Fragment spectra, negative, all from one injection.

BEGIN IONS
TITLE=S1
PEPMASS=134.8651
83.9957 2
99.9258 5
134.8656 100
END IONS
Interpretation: Reads as inorganic or metal-containing ion. This scan alone may not settle the call. (p = 0.78) The spectrum may be mixed. Eluted at 3.4 min. Energy setting: 77.

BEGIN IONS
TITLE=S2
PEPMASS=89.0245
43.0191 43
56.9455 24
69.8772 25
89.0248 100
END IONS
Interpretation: Composition C3H5O3-; not identified further. Eluted at 3.4 min. Energy setting: 77.

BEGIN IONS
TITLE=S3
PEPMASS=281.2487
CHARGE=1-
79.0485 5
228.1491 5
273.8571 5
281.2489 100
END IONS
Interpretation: Composition C18H33O2-; not identified further. Eluted at 3.4 min. Energy setting: 77.

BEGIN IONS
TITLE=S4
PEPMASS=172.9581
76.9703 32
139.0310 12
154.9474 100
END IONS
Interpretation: Composition C2H5O5S2-; not identified further. This scan alone may not settle the call. (p = 0.91). Eluted at 3.4 min. Energy setting: 77.
Peak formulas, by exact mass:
154.9474 C2H3O4S2- loss of H2O
76.9703 CHO2S- loss of CH4O3S

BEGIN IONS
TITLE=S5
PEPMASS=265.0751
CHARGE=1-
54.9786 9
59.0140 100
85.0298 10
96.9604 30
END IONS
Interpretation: C10H17O6S-; most likely C10H18O6S as [M-H]-. No structure assigned. This scan alone may not settle the call. (p = 0.73). Eluted at 3.4 min. Energy setting: 77.
Peak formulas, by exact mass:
96.9604 HO4S-
85.0298 C4H5O2-
59.0140 C2H3O2-

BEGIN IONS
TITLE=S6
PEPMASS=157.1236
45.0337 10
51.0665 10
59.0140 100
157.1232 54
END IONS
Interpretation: C9H17O2-; most likely C9H18O2 as [M-H]-. No structure assigned. (p = 0.83) The spectrum may be mixed. Eluted at 3.4 min. Energy setting: 77.
Peak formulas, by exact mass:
157.1232 C9H17O2- precursor
59.0140 C2H3O2- loss of C7H14
45.0337 C2H5O-
Chance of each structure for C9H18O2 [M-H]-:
Heptyl acetate, CCCCCCCOC(C)=O (28%)
none of these (72%)

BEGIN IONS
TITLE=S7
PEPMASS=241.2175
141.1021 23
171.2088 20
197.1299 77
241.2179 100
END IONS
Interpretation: Composition C15H29O2-; not identified further. The spectrum may be mixed. Eluted at 3.4 min. Energy setting: 77.

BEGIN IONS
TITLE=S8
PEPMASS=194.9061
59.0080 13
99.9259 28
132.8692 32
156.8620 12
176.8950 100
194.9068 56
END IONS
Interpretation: Reads as inorganic or metal-containing ion. This scan alone may not settle the call. (p = 0.78). Eluted at 3.4 min. Energy setting: 77.

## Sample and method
Source: Escherichia coli
Instrument: Thermo Orbitrap Exploris 240
Preparation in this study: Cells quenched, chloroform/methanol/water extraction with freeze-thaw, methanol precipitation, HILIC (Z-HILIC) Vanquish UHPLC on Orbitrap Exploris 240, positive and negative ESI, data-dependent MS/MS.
Sample: treatment: untreated growth control; strain: clinical isolate; time: 4 h; material: bacterial cell pellet
Data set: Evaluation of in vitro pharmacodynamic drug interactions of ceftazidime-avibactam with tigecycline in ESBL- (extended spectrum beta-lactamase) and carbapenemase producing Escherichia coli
